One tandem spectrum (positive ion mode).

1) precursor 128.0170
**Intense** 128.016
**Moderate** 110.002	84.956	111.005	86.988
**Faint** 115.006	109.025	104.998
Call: Composition C5H6NOS+; not identified further. This scan alone may not settle the call. Elutes at 0.2 min.

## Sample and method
Species: Homo sapiens
Mass spectrometer: maXis
Run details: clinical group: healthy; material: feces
Data set: DrugMetabolism
